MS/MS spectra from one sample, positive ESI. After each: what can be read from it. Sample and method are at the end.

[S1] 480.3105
++++, over 50%:
339.2901 [C21H39O3+]
+++, 15 to 50%:
340.2868, 337.2608
++, 4 to 15%:
308.2994, 95.0856 [C7H11+], 145.1037, 97.1026, 247.2397 [C18H31+], 167.1811, 296.9295, 299.0604, 111.0912, 109.0989, 265.2511 [C18H33O+], 374.9992, 183.1780, 413.1129, 107.0865 [C8H11+], 149.1379, 186.0625, 264.0752, 112.0823
Assignment: Tentatively the lipid LPE 18:1 (C23H46NO7P, [M+H]+). RT 137 s.

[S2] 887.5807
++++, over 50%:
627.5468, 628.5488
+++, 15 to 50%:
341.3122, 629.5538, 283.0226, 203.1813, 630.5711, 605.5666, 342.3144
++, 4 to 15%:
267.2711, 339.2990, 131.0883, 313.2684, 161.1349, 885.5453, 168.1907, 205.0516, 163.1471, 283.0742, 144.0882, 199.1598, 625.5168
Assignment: No formula scored well. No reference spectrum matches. RT 139 s.

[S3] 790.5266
++++, over 50%:
605.5276 [C35H74O5P+]
+++, 15 to 50%:
606.5239, 184.0656, 607.5347
++, 4 to 15%:
352.2694 [C17H38NO6+], 267.2613, 341.2905, 339.2739, 265.2430, 353.2631, 603.5096 [C35H72O5P+], 247.2310, 123.1141, 109.0980, 421.2516, 135.1121, 121.0968, 111.1156 [C8H15+]
Assignment: Likely formula C41H76NO11P ([M+H]+, ion C41H77NO11P+). RT 145 s.

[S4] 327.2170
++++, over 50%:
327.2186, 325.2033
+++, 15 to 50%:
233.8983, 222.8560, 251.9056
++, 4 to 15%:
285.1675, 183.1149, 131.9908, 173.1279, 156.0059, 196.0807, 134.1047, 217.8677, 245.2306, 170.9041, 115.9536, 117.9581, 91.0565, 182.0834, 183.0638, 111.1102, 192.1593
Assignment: Tentative composition C18H31O5+. This spectrum alone may not be enough to confirm it. RT 147 s.

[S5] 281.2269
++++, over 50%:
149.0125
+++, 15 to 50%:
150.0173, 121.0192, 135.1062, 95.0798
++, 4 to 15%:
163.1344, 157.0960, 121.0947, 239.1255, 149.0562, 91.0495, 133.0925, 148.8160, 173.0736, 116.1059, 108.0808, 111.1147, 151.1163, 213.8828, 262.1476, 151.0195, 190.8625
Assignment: No formula scored well. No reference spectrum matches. RT 157 s.

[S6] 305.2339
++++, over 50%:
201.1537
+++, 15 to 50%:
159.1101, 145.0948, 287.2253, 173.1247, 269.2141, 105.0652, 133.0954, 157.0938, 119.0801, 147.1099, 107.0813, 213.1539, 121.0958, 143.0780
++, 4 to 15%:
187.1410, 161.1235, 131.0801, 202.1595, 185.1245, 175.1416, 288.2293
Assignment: Mass differences fit 2 H2O to 269.2141. No formula scored well. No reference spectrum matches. RT 158 s.

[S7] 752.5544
++++, over 50%:
361.2715 [C23H37O3+], 184.0732 [C5H15NO4P+], 363.2876 [C23H39O3+], 392.2964
+++, 15 to 50%:
577.5017, 337.2684, 203.1748, 105.0719, 420.3171, 362.2720, 752.5551 [C43H79NO7P+ (precursor)], 117.0611, 245.2165, 330.2649 [C18H36NO4+], 313.2746 [C19H37O3+], 294.3130 [C20H40N+], 149.1340, 185.0726, 389.2934, 607.5454, 122.1077, 361.3363
Assignment: Tentative composition C43H79NO7P+. Likely class: Glycerophospholipids. RT 176 s.

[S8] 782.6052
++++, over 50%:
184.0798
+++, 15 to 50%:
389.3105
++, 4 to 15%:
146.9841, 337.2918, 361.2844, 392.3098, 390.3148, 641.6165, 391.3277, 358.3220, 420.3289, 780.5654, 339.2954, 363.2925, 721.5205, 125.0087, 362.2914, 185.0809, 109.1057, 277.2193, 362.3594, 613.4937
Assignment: Tentative composition C45H85NO7P+. RT 183 s.

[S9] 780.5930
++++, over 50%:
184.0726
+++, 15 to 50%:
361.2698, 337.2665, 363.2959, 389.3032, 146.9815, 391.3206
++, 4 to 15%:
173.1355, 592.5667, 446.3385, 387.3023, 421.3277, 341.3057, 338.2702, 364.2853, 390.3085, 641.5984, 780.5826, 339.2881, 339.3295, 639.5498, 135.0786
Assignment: No formula scored well. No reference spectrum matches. RT 185 s.

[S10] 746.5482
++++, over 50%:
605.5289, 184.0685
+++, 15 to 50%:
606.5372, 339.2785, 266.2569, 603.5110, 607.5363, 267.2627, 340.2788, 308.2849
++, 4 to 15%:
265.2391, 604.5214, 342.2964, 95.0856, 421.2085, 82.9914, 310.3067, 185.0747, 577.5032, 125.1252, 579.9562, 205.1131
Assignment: Mass differences fit C2H8NO4P to 605.5289. By mass alone: 95.0856 C7H11+. No formula scored well. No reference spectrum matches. RT 190 s.

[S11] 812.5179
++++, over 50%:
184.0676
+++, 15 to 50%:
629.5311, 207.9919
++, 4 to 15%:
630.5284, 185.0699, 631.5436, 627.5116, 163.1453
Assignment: Tentative composition C47H75NO8P+. Some main peaks are unassigned, so the spectrum may be mixed. RT 190 s.

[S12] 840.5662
++++, over 50%:
184.0726 [C5H15NO4P+], 655.5540
+++, 15 to 50%:
656.5679 [C39H79NO4P+], 207.9988 [C5H7NO6P+], 653.5496, 203.1834, 578.5225 [C33H73NO4P+], 657.5836 [C43H77O4+], 579.5300 [C37H71O4+]
++, 4 to 15%:
659.5787 [C39H79O7+], 652.5411 [C39H75NO4P+], 580.5389, 658.5810, 185.0717, 297.2482, 577.5198 [C37H69O4+], 124.9977, 119.0867, 656.6875, 341.3191 [C25H41+], 402.2860 [C21H40NO6+], 606.5361
Assignment: Tentatively the lipid PS 40:4 (C46H82NO10P, [M+H]+). RT 192 s.

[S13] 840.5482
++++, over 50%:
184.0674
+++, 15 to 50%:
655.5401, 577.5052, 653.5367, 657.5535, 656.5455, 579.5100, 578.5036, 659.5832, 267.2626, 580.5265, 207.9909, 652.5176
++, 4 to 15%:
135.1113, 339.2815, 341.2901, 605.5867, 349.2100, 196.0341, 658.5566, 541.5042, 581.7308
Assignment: By mass alone: 135.1113 C5H15N2O2+. No formula scored well. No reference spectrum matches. RT 206 s.

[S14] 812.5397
++++, over 50%:
184.0736
+++, 15 to 50%:
629.5417, 207.9962
++, 4 to 15%:
627.5270, 109.1036, 341.3063, 104.1126, 630.5646, 631.5635 [C41H75O4+], 163.1488 [C12H19+], 185.0784, 264.2694 [C18H34N+], 376.2874, 551.5117, 579.1788, 552.5066, 265.2512 [C18H33O+], 632.5670, 287.0527, 495.0769, 235.2274, 151.1456
Assignment: Likely formula C44H78NO10P ([M+H]+, ion C44H79NO10P+). Likely class: Glycerophospholipids. RT 219 s.

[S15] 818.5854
++++, over 50%:
184.0733 [C5H15NO4P+]
+++, 15 to 50%:
631.5638 [C41H75O4+], 633.5804 [C41H77O4+], 634.5784 [C40H76NO4+], 185.0715
++, 4 to 15%:
184.1089 [C6H19NO3P+], 632.5662, 352.2854 [C21H38NO3+], 816.6454, 633.6504 [C43H85O2+], 630.5522 [C37H77NO4P+], 168.0020, 629.5421, 541.1015, 124.1236, 664.0096, 295.2947, 163.1450, 186.0744, 214.0712 [C9H12NO5+], 341.1782, 348.0378
Assignment: Likely formula C44H84NO10P ([M+H]+, ion C44H85NO10P+). Likely class: Glycerophospholipids. RT 224 s.

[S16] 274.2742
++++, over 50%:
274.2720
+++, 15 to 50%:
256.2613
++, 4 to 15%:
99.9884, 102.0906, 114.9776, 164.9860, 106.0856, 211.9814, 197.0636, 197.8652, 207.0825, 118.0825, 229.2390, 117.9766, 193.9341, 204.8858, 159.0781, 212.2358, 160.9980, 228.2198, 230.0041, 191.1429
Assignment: Tentative composition C16H36NO2+. RT 358 s.

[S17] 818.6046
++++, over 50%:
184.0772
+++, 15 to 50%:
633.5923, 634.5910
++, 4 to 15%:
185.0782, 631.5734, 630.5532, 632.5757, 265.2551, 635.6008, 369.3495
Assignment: Composition C48H85NO7P+; not identified further. RT 384 s.

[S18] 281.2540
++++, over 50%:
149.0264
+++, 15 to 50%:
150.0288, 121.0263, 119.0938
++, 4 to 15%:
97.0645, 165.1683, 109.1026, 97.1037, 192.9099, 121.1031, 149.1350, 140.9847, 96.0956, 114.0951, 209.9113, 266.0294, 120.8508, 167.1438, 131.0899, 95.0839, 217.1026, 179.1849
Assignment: No formula scored well. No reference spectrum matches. RT 396 s.

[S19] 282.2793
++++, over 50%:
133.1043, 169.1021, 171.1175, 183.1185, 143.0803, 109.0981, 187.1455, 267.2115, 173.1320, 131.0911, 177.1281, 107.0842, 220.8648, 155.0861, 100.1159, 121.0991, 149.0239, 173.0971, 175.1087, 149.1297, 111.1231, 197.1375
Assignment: Tentative composition C18H36NO+. This spectrum alone may not be enough to confirm it. Some main peaks are unassigned, so the spectrum may be mixed. RT 405 s.

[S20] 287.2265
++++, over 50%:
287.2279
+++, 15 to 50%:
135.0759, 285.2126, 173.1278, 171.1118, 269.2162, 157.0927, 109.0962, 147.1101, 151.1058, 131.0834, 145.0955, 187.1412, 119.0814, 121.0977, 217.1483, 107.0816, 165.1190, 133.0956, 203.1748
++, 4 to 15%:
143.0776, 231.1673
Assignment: Mass differences fit H2O to 269.2162. No formula scored well. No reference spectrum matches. RT 411 s.

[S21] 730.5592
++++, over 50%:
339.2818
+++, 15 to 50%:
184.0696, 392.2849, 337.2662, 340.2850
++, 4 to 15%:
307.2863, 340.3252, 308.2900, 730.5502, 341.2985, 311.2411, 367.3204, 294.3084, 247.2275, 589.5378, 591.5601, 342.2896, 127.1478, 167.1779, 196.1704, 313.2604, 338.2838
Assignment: By mass alone: 167.1779 C12H23+, 127.1478 C9H19+. No formula scored well. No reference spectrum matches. RT 414 s.

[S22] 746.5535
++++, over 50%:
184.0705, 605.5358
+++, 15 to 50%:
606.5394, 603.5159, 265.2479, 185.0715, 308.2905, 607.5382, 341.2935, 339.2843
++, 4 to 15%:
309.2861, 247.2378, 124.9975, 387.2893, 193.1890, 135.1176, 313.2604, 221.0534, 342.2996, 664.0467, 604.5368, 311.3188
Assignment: Mass differences fit C2H8NO4P to 605.5358. By mass alone: 135.1176 C10H15+. No formula scored well. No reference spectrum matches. RT 415 s.

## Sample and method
Mass spectrometer: maXis
Sample: run type: blank; method: aqueous extract, maXis
Study: Human dataset
Keywords: Human, Gastrointestinal tract
MassIVE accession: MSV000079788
